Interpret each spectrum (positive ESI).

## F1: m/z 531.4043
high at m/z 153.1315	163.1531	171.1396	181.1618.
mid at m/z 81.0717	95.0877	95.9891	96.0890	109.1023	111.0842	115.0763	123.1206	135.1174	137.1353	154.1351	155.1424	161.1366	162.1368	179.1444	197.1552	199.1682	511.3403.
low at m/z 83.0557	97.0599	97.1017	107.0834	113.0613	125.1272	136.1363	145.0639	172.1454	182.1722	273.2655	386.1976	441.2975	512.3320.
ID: Tentative composition C33H55O5+. This scan alone may not settle the call. Much of the strong signal is not assigned to this ion. Retention time: 335 s.

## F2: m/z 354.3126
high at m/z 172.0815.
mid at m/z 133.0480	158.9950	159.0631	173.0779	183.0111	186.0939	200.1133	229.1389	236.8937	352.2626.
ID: Composition C23H41NNa+; not identified further. Another ion of the same compound would help confirm this. Retention time: 341 s.

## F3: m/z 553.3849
high at m/z 211.1332 [C12H19O3+]	357.1891.
mid at m/z 169.0486	187.0656	358.1899	385.2210	407.2783	408.2883	409.2908	410.2974.
low at m/z 153.1344	155.0095	171.1377 [C10H19O2+]	181.1617	185.0431	212.1396	220.1491	221.1054	221.1717	225.1137 [C12H17O4+]	249.1447 [C13H22NaO3+]	250.1821	263.1090	271.1937	287.1209	291.1459	314.0953	326.2418	331.1417	340.1688	359.1992	383.1945	443.2547	451.3434	494.8669	535.3390.
ID: Tentative composition C33H54NaO5+. Another ion of the same compound would help confirm this. Retention time: 335 s.

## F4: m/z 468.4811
high at m/z 368.3546 [C23H46NO2+].
mid at m/z 102.0974	123.1193	311.2968 [C20H39O2+]	328.3240 [C20H42NO2+]	369.3591.
low at m/z 239.1562	312.3028	312.3816	329.3262	420.3303	451.4262	465.3185.
ID: Tentative composition C30H62NO2+. Retention time: 380 s.

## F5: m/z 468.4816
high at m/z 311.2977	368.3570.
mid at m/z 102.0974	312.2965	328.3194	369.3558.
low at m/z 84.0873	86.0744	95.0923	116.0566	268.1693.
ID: Tentative composition C30H62NO2+. Much of the strong signal is not assigned to this ion. Retention time: 392 s.

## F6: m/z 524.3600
high at m/z 211.1341 [C12H19O3+]	357.1911 [C18H29O7+]	381.2662 [C22H37O5+].
mid at m/z 85.0334	116.9899	135.1182 [C10H15+]	153.1274 [C10H17O+]	169.0544	171.1417	187.0634	263.1209.
low at m/z 126.1342	140.9865	162.9911	172.1492	181.9529	185.0181	185.0875	191.0314	221.1107	229.1401	237.0322	245.0280	245.1079	268.2222	277.0949	287.1384	317.1320	329.1546	355.1534	358.2036	363.1786	373.2819	383.1783	397.2512	415.2369.
ID: Tentative composition C29H50NO7+. Retention time: 316 s.

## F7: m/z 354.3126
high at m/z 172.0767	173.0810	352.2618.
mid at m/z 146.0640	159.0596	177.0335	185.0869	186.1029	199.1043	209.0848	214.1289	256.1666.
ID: Composition C23H41NNa+; not identified further. Another ion of the same compound would help confirm this. Retention time: 345 s.

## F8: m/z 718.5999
high at m/z 577.5190 [C37H69O4+].
mid at m/z 578.5280	579.5222.
low at m/z 95.0859	109.1048	121.1022 [C9H13+]	127.1522	135.1221	149.1305	151.1377	163.1532	205.1949 [C15H25+]	239.2306	240.2413	265.2645	266.2517	272.2028 [C18H26NO+]	282.2886	308.3009	309.3018	313.2650	327.9139	339.3258	360.8849	379.3020	409.3075	414.7158	430.1748	495.2222.
ID: Tentative composition C44H80NO6+. Retention time: 356 s.

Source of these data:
Organism: Pseudomonas aeruginosa
Acquired on: microTOF LC
Genotype: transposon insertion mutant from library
Extract: ethyl acetate/methanol
Strain: PA14
Project: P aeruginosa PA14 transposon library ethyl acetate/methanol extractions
Tags: proteomics
